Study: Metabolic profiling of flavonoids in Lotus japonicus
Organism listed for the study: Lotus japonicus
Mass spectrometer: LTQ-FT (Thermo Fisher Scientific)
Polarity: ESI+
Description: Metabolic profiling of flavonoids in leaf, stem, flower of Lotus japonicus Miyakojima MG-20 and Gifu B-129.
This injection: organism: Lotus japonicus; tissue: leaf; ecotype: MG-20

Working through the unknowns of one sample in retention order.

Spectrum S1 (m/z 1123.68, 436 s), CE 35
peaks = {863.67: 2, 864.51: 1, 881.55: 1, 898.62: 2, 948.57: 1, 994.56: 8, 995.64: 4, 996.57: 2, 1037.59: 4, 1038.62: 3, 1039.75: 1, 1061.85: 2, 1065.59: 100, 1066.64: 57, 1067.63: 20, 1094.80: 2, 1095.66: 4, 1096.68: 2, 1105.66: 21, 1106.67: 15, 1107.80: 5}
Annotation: Ion formula probably C60H92N8NaO11+. This spectrum alone may not be enough to confirm it.

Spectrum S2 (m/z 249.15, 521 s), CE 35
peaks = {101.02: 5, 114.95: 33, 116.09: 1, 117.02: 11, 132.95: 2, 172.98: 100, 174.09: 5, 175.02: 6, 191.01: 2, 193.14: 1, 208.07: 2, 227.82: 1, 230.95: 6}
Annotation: Ion formula probably C15H21O3+. This spectrum alone may not be enough to confirm it.

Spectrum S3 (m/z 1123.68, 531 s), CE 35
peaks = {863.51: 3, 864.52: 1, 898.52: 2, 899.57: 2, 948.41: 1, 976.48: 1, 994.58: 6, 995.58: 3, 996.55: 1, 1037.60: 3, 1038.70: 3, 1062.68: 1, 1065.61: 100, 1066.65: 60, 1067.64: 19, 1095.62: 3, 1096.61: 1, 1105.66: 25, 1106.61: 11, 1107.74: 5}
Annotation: Ion formula probably C60H92N8NaO11+. This spectrum alone may not be enough to confirm it.

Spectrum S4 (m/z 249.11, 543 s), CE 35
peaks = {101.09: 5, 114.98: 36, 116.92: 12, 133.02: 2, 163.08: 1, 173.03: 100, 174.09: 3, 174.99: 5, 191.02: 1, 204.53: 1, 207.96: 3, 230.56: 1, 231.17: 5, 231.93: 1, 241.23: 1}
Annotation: Ion formula probably C14H17O4+. This spectrum alone may not be enough to confirm it.

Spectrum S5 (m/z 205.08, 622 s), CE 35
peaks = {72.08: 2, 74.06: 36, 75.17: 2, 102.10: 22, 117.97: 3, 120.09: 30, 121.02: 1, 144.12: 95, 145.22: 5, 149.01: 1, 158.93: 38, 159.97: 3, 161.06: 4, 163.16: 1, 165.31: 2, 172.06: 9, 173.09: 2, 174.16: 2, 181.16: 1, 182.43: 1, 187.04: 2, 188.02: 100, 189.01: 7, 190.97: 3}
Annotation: Ion formula probably C7H13N2O5+. This spectrum alone may not be enough to confirm it.

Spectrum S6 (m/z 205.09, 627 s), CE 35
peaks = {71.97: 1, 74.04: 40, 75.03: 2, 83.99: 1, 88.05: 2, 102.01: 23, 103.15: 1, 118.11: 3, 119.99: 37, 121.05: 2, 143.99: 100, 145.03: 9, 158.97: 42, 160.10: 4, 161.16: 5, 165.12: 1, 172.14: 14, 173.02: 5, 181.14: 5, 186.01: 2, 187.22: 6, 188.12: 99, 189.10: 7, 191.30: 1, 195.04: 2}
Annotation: Ion formula probably C12H13O3+. This spectrum alone may not be enough to confirm it.

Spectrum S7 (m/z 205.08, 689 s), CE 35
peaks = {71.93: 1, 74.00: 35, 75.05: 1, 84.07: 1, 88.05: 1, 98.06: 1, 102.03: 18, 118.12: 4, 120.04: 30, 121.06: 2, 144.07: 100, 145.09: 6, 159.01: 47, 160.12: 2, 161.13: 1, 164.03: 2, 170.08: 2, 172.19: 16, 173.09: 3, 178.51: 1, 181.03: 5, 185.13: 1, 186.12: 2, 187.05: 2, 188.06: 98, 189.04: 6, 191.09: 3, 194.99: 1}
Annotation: Ion formula probably C7H13N2O5+. This spectrum alone may not be enough to confirm it.

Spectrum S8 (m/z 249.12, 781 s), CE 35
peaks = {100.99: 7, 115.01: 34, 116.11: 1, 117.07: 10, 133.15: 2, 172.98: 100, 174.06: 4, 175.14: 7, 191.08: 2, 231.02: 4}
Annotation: Ion formula probably C13H17N2O3+. This spectrum alone may not be enough to confirm it.

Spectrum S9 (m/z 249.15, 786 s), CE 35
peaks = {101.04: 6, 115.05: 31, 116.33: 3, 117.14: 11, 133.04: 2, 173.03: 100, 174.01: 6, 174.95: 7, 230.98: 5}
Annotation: Ion formula probably C15H21O3+. This spectrum alone may not be enough to confirm it.

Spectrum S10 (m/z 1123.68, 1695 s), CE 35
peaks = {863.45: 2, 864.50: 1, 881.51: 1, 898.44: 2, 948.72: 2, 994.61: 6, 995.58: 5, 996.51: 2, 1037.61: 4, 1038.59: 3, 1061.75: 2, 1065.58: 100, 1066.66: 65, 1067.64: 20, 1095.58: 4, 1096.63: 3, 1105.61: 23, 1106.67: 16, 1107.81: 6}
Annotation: Ion formula probably C60H92N8NaO11+. This spectrum alone may not be enough to confirm it.

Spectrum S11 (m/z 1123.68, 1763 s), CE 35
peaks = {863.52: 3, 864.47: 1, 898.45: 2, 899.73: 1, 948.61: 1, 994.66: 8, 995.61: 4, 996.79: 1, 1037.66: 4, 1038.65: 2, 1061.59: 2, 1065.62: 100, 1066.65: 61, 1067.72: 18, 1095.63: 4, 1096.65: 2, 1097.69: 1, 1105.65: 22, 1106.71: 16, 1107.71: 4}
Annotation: Ion formula probably C60H92N8NaO11+. This spectrum alone may not be enough to confirm it.

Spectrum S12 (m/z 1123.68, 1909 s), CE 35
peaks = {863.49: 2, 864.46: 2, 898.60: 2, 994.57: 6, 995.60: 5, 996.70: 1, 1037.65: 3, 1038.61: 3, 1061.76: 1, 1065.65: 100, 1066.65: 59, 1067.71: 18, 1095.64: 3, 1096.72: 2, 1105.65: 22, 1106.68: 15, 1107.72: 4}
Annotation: Ion formula probably C60H92N8NaO11+. This spectrum alone may not be enough to confirm it.

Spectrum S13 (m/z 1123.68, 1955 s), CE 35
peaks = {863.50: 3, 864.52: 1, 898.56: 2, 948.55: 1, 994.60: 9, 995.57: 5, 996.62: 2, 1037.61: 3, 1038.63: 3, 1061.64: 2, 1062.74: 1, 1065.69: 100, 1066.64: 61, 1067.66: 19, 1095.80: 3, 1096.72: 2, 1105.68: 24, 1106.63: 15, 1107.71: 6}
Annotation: Ion formula probably C60H92N8NaO11+. This spectrum alone may not be enough to confirm it.

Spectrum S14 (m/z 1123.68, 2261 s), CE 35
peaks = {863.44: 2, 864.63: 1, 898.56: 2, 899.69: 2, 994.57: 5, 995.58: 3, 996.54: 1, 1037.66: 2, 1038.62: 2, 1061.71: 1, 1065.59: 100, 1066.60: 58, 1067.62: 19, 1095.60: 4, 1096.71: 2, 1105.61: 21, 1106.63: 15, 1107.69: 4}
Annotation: Ion formula probably C60H92N8NaO11+. This spectrum alone may not be enough to confirm it.

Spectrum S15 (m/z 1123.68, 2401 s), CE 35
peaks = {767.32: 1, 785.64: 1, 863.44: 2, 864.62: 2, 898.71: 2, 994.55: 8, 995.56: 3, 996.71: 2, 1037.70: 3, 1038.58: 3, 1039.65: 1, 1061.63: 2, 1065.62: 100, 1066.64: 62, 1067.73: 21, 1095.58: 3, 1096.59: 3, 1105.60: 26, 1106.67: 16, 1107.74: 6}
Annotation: Ion formula probably C60H92N8NaO11+. This spectrum alone may not be enough to confirm it.

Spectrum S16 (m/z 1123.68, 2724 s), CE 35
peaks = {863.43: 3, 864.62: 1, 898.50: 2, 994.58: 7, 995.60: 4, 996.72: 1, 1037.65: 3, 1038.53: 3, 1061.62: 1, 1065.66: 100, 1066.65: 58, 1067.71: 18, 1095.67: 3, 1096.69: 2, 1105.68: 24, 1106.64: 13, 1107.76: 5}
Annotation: Ion formula probably C60H92N8NaO11+. This spectrum alone may not be enough to confirm it.

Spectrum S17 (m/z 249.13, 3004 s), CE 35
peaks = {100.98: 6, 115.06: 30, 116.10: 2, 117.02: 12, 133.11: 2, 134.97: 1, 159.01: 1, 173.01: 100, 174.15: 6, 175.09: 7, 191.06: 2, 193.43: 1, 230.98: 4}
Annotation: Ion formula probably C10H21N2O3S+. This spectrum alone may not be enough to confirm it.

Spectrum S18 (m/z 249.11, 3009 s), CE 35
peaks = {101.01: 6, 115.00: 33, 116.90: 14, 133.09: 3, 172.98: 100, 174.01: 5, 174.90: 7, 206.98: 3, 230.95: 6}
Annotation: Ion formula probably C14H17O4+. This spectrum alone may not be enough to confirm it.
